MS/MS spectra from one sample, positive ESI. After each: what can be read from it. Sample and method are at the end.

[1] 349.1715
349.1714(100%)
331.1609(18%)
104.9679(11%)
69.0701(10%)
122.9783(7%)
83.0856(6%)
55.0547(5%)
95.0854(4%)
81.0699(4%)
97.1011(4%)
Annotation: Losses from the precursor: H2O to 331.1609. Small ions: 97.1011 C7H13+, 95.0854 C7H11+, 83.0856 C6H11+, 81.0699 C6H9+, 69.0701 C5H9+. No confident formula. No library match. It comes off at 4.4 min.

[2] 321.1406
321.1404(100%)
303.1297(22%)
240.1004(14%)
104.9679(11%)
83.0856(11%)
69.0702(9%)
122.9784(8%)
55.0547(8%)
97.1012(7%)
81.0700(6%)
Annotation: Losses from the precursor: H2O to 303.1297. Small ions: 97.1012 C7H13+, 83.0856 C6H11+, 81.0700 C6H9+, 69.0702 C5H9+. No confident formula. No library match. It comes off at 3.9 min.

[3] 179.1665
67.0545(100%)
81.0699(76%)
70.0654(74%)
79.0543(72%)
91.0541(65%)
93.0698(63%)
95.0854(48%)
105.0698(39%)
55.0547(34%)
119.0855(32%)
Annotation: No confident formula. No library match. It comes off at 4.4 min.

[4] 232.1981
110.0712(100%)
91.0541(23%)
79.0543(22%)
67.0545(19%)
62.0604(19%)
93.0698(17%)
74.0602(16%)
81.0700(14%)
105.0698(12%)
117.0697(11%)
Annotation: No confident formula. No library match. It comes off at 3.9 min.

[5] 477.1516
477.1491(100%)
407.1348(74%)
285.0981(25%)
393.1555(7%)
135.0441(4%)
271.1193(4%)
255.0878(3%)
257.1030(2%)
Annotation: No confident formula. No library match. It comes off at 3.8 min.

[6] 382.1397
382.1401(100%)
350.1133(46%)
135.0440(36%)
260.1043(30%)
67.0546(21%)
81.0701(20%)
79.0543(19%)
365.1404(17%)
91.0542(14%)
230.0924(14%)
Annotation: Likely formula C20H19N3O5 ([M+H]+, ion C20H20N3O5+). A better scan would help confirm this. (p = 0.74). It comes off at 4.0 min.
Annotated peaks: 382.1401 precursor | 350.1133 C19H16N3O4+ (CH4O lost) | 260.1043 C15H16O4+• | 230.0924 C12H12N3O2+ | 135.0440 C8H7O2+ | 91.0542 C7H7+ | 81.0701 C6H9+ | 79.0543 C6H7+ | 67.0546 C5H7+

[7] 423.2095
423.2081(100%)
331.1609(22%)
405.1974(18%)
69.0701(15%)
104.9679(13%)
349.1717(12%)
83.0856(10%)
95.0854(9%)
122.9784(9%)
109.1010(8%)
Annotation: Small ions: 109.1010 C8H13+, 95.0854 C7H11+, 83.0856 C6H11+, 69.0701 C5H9+. No confident formula. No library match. It comes off at 4.2 min.

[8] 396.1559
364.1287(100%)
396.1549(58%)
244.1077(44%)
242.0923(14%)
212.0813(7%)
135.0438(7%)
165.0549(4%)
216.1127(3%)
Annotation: Losses from the precursor: CH4O to 364.1287. Tentative formulas, best first: C21H22N3O5+ (97% of fragment height). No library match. It comes off at 4.1 min.

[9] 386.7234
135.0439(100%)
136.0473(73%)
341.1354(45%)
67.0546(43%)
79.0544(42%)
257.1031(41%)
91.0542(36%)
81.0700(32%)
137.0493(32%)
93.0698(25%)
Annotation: Small ions: 93.0698 C7H9+, 91.0542 C7H7+, 81.0700 C6H9+, 79.0544 C6H7+, 67.0546 C5H7+. Often a marker: 91.0542 (benzyl or tropylium); isomers are possible. No confident formula. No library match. It comes off at 4.0 min.

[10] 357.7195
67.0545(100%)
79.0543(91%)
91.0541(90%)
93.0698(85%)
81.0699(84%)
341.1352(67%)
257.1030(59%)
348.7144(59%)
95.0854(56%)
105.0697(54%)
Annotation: Small ions: 105.0697 C8H9+, 95.0854 C7H11+, 93.0698 C7H9+, 91.0541 C7H7+, 81.0699 C6H9+, 79.0543 C6H7+, 67.0545 C5H7+. Often a marker: 91.0541 (benzyl or tropylium); isomers are possible. No confident formula. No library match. It comes off at 4.4 min.

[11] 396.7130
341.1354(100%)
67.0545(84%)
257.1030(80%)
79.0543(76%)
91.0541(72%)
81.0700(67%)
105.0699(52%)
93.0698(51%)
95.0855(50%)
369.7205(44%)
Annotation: Small ions: 105.0699 C8H9+, 95.0855 C7H11+, 93.0698 C7H9+, 91.0541 C7H7+, 81.0700 C6H9+, 79.0543 C6H7+, 67.0545 C5H7+. Often a marker: 91.0541 (benzyl or tropylium); isomers are possible. No confident formula. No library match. It comes off at 4.5 min.

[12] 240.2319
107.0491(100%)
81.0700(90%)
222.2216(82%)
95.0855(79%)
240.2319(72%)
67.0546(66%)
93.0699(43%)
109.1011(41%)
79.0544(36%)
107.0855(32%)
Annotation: The ion is C15H30NO+. (p = 0.99). It comes off at 4.0 min.
Annotated peaks: 240.2319 precursor | 222.2216 C15H28N+ (H2O lost) | 109.1011 C8H13+ | 107.0855 C8H11+ | 95.0855 C7H11+ | 93.0699 C7H9+ | 81.0700 C6H9+ | 79.0544 C6H7+ | 67.0546 C5H7+

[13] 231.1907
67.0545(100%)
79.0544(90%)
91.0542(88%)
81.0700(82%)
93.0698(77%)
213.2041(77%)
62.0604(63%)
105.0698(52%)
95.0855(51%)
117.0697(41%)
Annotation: No confident formula. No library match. It comes off at 3.8 min.

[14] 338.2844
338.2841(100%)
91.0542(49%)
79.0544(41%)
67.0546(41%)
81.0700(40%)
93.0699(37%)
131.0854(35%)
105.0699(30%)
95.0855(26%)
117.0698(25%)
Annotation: Tentative formulas, best first: C24H36N+ (100% of fragment height). If C24H36N+: assigned ions: 131.0854 C10H11+, 117.0698 C9H9+, 105.0699 C8H9+, 95.0855 C7H11+, 93.0699 C7H9+, 91.0542 C7H7+, 81.0700 C6H9+, 79.0544 C6H7+, 67.0546 C5H7+. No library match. It comes off at 3.8 min.

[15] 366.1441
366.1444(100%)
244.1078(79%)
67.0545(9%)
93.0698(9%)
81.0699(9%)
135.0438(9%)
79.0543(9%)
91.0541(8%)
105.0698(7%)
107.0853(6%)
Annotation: Small ions: 107.0853 C8H11+, 105.0698 C8H9+, 93.0698 C7H9+, 91.0541 C7H7+, 81.0699 C6H9+, 79.0543 C6H7+, 67.0545 C5H7+. Tentative formulas, best first: C20H20N3O4+ (89% of fragment height). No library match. It comes off at 4.5 min.

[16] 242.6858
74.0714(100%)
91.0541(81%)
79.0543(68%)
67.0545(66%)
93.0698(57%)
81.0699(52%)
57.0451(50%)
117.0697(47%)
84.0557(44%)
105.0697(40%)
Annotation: No confident formula. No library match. It comes off at 4.4 min.

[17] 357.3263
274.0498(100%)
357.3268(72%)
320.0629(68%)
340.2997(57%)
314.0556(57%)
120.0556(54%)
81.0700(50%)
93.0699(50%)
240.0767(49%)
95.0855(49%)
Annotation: Best ion formula, uncertain: C24H41N2+. (p = 0.84). It comes off at 3.9 min.
Ranked candidates for C24H40N2 [M+H]+: 0.22 Conessine, CC1C2CCC3C4CC=C5CC(N(C)C)CCC5(C)C4CCC32CN1C | 0.78 other
Annotated peaks: 357.3268 precursor | 340.2997 C24H38N+ (NH3 lost) | 95.0855 C7H11+ | 93.0699 C7H9+ | 81.0700 C6H9+

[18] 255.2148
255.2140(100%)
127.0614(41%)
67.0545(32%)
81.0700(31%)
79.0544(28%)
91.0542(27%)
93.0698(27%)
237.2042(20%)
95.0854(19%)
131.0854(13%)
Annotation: Losses from the precursor: H2O to 237.2042. Small ions: 95.0854 C7H11+, 81.0700 C6H9+, 67.0545 C5H7+. No confident formula. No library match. It comes off at 4.0 min.

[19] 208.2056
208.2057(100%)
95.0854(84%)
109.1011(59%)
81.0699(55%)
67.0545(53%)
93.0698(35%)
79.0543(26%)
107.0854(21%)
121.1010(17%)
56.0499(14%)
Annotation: Likely formula C14H25N ([M+H]+, ion C14H26N+). (p = 0.72). It comes off at 4.1 min.
Annotated peaks: 208.2057 precursor | 109.1011 C8H13+ (C6H13N lost) | 107.0854 C8H11+ | 95.0854 C7H11+ | 93.0698 C7H9+ | 81.0699 C6H9+ | 79.0543 C6H7+ | 67.0545 C5H7+ | 56.0499 C3H6N+

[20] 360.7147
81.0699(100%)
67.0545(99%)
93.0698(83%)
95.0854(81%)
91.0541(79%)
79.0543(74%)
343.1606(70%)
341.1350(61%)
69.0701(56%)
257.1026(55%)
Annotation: Small ions: 95.0854 C7H11+, 93.0698 C7H9+, 91.0541 C7H7+, 81.0699 C6H9+, 79.0543 C6H7+, 69.0701 C5H9+, 67.0545 C5H7+. Often a marker: 91.0541 (benzyl or tropylium); isomers are possible. No confident formula. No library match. It comes off at 4.5 min.

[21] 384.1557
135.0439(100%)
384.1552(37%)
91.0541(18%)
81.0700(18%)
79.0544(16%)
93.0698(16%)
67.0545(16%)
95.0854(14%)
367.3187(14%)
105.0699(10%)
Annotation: Small ions: 105.0699 C8H9+, 95.0854 C7H11+, 93.0698 C7H9+, 91.0541 C7H7+, 81.0700 C6H9+, 79.0544 C6H7+, 67.0545 C5H7+. Often a marker: 91.0541 (benzyl or tropylium); isomers are possible. Tentative formulas, best first: C20H22N3O5+ (88% of fragment height). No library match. It comes off at 4.1 min.

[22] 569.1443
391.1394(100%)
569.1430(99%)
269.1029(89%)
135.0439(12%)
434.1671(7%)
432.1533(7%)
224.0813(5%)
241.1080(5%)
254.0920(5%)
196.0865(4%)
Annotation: No confident formula. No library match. It comes off at 4.2 min.

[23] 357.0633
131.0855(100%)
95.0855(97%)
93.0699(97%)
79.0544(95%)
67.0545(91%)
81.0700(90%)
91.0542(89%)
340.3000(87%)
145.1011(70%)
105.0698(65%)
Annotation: Small ions: 145.1011 C11H13+, 131.0855 C10H11+, 105.0698 C8H9+, 95.0855 C7H11+, 93.0699 C7H9+, 91.0542 C7H7+, 81.0700 C6H9+, 79.0544 C6H7+, 67.0545 C5H7+. Often a marker: 91.0542 (benzyl or tropylium); isomers are possible. Tentative formulas, best first: C18H14ClN2O4+ (85% of fragment height). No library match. It comes off at 4.0 min.

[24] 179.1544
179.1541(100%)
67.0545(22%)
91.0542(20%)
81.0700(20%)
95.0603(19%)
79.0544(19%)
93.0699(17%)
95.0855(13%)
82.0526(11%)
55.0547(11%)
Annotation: Best ion formula, uncertain: C11H19N2+. (p = 0.53). It comes off at 3.9 min.
Annotated peaks: 179.1541 precursor | 95.0855 C7H11+ (C4H8N2 lost) | 95.0603 C5H7N2+ (C6H12 lost) | 93.0699 C7H9+ (C4H10N2 lost) | 91.0542 C7H7+ (C4H12N2 lost) | 81.0700 C6H9+ (C5H10N2 lost) | 79.0544 C6H7+ | 67.0545 C5H7+ | 55.0547 C4H7+

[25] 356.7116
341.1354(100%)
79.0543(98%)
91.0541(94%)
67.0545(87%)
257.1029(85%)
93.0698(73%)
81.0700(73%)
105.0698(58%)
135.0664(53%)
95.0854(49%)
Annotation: Small ions: 135.0664 C6H7N4+, 105.0698 C8H9+, 95.0854 C7H11+, 93.0698 C7H9+, 91.0541 C7H7+, 81.0700 C6H9+, 79.0543 C6H7+, 67.0545 C5H7+. Often a marker: 91.0541 (benzyl or tropylium); isomers are possible. No confident formula. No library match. It comes off at 4.4 min.

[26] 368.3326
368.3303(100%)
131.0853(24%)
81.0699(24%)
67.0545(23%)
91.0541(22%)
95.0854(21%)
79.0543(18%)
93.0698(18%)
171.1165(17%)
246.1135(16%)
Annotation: Best ion formula, uncertain: C26H42N+. (p = 0.68). It comes off at 4.3 min.
Ranked candidates for C26H41N [M+H]+: 0.19 CCC=CCC=CCC=CCC=CCC=CCC=CCC=CCCCCN (in silico) | 0.81 other
Annotated peaks: 368.3303 precursor | 171.1165 C13H15+ | 131.0853 C10H11+ | 95.0854 C7H11+ | 93.0698 C7H9+ | 91.0541 C7H7+ | 81.0699 C6H9+ | 79.0543 C6H7+ | 67.0545 C5H7+

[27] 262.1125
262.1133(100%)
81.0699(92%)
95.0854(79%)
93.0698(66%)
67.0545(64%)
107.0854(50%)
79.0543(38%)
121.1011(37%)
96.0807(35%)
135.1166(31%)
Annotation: Small ions: 135.1166 C10H15+, 107.0854 C8H11+, 96.0807 C6H10N+, 95.0854 C7H11+, 93.0698 C7H9+, 81.0699 C6H9+, 79.0543 C6H7+, 67.0545 C5H7+. No confident formula. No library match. It comes off at 4.4 min.

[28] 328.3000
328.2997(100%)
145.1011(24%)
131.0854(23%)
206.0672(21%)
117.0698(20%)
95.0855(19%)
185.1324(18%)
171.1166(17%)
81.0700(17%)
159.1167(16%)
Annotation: Best ion formula, uncertain: C23H38N+. (p = 0.70). It comes off at 3.9 min.
Annotated peaks: 328.2997 precursor | 185.1324 C14H17+ | 171.1166 C13H15+ | 159.1167 C12H15+ | 145.1011 C11H13+ | 131.0854 C10H11+ | 117.0698 C9H9+ | 95.0855 C7H11+ | 81.0700 C6H9+

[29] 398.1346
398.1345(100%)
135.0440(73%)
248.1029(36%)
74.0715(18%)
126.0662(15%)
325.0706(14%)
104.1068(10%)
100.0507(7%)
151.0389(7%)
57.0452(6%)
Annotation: Best ion formula, uncertain: C20H20N3O6+. Another ion of the same compound would help confirm this. (p = 0.80). It comes off at 3.9 min.
Annotated peaks: 398.1345 precursor | 325.0706 C18H13O6+ (C2H7N3 lost) | 248.1029 C12H14N3O3+ | 151.0389 C8H7O3+ | 135.0440 C8H7O2+ | 126.0662 C5H8N3O+ | 100.0507 C3H6N3O+ | 57.0452 C2H5N2+

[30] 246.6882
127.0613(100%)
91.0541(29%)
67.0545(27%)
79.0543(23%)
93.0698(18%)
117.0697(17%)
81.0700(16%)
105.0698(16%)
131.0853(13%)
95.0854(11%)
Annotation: No confident formula. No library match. It comes off at 4.3 min.

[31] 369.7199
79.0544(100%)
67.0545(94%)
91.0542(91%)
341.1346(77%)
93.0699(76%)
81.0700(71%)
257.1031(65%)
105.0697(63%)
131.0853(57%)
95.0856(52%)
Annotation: Small ions: 131.0853 C10H11+, 105.0697 C8H9+, 95.0856 C7H11+, 93.0699 C7H9+, 91.0542 C7H7+, 81.0700 C6H9+, 79.0544 C6H7+, 67.0545 C5H7+. Often a marker: 91.0542 (benzyl or tropylium); isomers are possible. No confident formula. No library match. It comes off at 4.2 min.

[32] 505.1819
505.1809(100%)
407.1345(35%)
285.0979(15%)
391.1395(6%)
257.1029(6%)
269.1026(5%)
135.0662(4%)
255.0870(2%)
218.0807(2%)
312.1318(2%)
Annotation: Tentative formulas, best first: C25H33N2O5S2+ (95% of fragment height). If C25H33N2O5S2+: fragment formulas: 407.1345 C21H27O4S2+, 391.1395 C21H27O3S2+, 285.0979 C14H21O2S2+, 269.1026 C14H21OS2+, 257.1029 C13H21OS2+, 255.0870 C13H19OS2+, 218.0807 C12H12NO3+. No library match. It comes off at 4.1 min.

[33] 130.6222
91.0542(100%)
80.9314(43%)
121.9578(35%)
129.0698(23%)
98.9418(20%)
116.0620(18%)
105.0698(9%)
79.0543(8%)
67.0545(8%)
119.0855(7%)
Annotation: No confident formula. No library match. It comes off at 4.2 min.

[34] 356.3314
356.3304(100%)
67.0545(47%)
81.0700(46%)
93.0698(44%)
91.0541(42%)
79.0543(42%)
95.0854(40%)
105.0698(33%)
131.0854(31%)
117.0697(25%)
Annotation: Best ion formula, uncertain: C25H42N+. (p = 0.71). It comes off at 4.5 min.
Ranked candidates for C25H41N [M+H]+: 0.17 CCC=CCC=CCC=CCC=CCC=CCC=CCCCCCCN (in silico) | 0.83 other
Annotated peaks: 356.3304 precursor | 131.0854 C10H11+ | 117.0697 C9H9+ | 105.0698 C8H9+ | 95.0854 C7H11+ | 93.0698 C7H9+ | 91.0541 C7H7+ | 81.0700 C6H9+ | 79.0543 C6H7+ | 67.0545 C5H7+

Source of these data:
Source given for the study: environmental samples
MS platform: Q Exactive
Preparation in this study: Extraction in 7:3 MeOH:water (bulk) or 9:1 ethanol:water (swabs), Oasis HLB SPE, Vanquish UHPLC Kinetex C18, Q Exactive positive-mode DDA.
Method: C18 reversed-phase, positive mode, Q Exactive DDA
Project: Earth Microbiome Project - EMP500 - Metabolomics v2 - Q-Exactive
